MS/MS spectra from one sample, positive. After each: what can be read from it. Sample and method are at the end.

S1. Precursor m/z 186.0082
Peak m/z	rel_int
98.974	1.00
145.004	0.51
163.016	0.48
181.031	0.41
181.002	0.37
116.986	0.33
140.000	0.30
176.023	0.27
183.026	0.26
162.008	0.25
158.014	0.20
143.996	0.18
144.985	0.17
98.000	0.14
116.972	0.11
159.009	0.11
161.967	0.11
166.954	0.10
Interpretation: Reads as calcium adduct ion (CaC6H7N2ONa+). A better scan would help confirm this. Observed at 189 s.

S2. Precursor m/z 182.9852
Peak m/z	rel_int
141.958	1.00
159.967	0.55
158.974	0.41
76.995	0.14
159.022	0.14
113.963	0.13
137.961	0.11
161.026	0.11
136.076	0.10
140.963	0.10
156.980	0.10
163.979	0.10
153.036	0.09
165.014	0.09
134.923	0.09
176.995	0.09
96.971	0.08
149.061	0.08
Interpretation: Reads as inorganic or metal-containing ion. A better scan would help confirm this. Observed at 186 s.

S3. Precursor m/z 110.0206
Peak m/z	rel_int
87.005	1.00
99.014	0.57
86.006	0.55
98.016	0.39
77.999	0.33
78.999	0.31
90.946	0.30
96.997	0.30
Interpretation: Reads as magnesium adduct ion (MgC2H4N3O+). A better scan would help confirm this. Observed at 192 s.

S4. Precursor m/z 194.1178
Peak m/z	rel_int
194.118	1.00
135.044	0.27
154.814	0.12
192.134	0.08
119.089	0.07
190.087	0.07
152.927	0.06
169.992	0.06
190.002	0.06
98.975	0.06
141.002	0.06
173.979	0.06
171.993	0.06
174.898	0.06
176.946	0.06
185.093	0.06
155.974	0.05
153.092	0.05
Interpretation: Tentative composition C11H16NO2+. Observed at 195 s.

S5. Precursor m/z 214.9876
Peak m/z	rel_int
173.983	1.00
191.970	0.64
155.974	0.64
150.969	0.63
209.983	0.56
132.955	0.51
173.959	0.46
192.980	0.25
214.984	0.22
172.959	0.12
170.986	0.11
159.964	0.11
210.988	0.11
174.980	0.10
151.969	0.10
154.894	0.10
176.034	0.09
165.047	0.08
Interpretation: Reads as inorganic or metal-containing ion. Observed at 190 s.

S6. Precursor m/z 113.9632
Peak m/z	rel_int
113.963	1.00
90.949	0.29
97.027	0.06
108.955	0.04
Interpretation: Reads as iron adduct ion (FeC2H4NO+). A better scan would help confirm this. Observed at 199 s.

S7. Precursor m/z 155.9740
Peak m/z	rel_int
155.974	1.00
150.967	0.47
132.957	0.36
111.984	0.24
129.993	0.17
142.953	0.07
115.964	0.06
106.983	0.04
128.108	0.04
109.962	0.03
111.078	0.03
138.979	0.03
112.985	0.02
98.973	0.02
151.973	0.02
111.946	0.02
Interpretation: Reads as inorganic or metal-containing ion. Observed at 187 s.

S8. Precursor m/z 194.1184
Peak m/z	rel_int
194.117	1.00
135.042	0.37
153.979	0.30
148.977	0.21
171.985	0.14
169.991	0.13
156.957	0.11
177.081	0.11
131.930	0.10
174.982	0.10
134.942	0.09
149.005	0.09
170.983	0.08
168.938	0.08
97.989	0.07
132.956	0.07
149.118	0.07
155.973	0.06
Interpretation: Tentative composition C11H16NO2+. A better scan would help confirm this. Observed at 194 s.

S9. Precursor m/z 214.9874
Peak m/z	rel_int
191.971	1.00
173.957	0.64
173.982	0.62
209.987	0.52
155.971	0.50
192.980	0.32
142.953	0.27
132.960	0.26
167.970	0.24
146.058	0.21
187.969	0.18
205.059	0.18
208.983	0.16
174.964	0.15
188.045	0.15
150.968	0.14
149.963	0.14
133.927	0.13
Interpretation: Reads as inorganic or metal-containing ion. Observed at 193 s.

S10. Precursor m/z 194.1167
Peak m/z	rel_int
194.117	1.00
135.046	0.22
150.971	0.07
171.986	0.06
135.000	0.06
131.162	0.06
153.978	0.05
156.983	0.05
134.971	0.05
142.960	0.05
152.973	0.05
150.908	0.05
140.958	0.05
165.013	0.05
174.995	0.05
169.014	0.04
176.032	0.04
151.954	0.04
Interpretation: Tentative composition C11H16NO2+. A better scan would help confirm this. Observed at 188 s.

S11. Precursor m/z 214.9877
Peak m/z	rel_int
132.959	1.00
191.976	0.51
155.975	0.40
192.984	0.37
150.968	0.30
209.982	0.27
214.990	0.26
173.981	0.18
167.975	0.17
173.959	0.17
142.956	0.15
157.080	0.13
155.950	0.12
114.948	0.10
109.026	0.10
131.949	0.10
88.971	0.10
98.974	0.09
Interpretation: Reads as inorganic or metal-containing ion. Observed at 189 s.

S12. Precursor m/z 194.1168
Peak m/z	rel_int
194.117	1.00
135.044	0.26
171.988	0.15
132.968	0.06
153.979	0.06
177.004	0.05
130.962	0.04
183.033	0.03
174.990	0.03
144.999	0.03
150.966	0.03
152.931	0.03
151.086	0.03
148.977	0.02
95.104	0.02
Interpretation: Tentative composition C11H16NO2+. A better scan would help confirm this. Observed at 187 s.

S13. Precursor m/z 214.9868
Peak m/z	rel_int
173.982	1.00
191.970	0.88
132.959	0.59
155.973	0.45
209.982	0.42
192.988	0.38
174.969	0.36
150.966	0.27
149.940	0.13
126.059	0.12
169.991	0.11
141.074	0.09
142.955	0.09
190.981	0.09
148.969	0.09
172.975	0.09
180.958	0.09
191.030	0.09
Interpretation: Reads as inorganic or metal-containing ion. A better scan would help confirm this. Observed at 194 s.

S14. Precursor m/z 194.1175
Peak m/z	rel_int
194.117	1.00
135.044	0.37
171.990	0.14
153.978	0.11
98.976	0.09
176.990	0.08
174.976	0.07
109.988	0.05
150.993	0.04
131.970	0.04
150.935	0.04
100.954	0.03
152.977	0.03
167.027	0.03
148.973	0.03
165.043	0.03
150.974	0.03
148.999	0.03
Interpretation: Tentative composition C11H16NO2+. Observed at 183 s.

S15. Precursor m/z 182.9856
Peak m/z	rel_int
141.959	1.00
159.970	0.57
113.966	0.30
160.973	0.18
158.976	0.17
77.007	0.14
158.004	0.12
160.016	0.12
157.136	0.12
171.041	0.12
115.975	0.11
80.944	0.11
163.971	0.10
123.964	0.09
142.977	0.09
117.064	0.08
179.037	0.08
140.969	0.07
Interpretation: Reads as inorganic or metal-containing ion. A better scan would help confirm this. Observed at 185 s.

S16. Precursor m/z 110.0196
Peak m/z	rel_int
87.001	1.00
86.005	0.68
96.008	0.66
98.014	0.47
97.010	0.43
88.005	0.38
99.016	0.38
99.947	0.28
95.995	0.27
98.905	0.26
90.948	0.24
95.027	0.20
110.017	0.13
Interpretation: Reads as magnesium adduct ion (MgC2H7O2Na+). A better scan would help confirm this. Observed at 201 s.

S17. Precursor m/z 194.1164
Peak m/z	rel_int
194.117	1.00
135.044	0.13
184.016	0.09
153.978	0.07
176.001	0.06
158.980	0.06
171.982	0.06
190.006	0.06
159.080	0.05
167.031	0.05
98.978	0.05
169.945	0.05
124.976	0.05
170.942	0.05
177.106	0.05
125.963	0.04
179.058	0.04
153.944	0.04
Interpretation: Tentative composition C11H16NO2+. A better scan would help confirm this. Observed at 201 s.

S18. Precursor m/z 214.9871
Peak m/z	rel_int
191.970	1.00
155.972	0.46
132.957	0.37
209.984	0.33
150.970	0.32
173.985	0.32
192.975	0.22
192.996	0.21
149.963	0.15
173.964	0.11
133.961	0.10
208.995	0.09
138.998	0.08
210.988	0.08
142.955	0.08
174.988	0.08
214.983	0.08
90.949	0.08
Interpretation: Reads as inorganic or metal-containing ion. Observed at 188 s.

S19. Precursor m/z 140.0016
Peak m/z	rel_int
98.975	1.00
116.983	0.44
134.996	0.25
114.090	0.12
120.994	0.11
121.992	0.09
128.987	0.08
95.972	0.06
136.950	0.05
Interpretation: Reads as inorganic or metal-containing ion. Observed at 194 s.

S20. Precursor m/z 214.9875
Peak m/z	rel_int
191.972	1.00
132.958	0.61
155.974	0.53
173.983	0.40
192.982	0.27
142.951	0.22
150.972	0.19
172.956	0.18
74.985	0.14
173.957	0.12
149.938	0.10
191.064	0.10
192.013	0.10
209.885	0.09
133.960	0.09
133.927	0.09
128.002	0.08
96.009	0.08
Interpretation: Reads as inorganic or metal-containing ion. A better scan would help confirm this. Observed at 191 s.

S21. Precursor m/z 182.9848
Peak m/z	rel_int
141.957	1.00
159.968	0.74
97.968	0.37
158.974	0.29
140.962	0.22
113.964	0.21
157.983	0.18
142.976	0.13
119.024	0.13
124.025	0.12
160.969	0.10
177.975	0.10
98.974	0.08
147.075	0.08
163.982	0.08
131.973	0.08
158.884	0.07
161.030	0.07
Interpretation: Reads as inorganic or metal-containing ion. Observed at 184 s.

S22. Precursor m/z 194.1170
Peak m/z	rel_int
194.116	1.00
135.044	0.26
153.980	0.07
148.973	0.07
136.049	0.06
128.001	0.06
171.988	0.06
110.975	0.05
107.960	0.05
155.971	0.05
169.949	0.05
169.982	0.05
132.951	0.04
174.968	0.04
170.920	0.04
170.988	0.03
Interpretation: Tentative composition C11H16NO2+. Observed at 190 s.

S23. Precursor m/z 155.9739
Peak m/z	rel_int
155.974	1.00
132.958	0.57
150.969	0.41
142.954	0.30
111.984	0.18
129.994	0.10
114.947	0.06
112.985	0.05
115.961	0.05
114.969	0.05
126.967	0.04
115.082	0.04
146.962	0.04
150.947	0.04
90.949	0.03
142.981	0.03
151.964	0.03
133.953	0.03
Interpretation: Reads as inorganic or metal-containing ion. Observed at 185 s.

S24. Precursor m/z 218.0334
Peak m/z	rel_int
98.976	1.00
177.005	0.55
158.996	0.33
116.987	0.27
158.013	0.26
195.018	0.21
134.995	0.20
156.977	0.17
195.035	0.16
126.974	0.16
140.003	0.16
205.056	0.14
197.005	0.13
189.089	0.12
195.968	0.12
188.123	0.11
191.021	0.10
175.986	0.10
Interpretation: Losses from the precursor: C2H4O2 to 158.013. Observed at 186 s.

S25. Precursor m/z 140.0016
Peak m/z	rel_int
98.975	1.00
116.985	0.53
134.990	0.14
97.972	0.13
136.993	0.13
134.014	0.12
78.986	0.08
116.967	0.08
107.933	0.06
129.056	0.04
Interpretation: Reads as inorganic or metal-containing ion. Observed at 195 s.

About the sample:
Mass spectrometer: maXis
Run type: blank
Dataset: CalTech murine model autism study
Tags: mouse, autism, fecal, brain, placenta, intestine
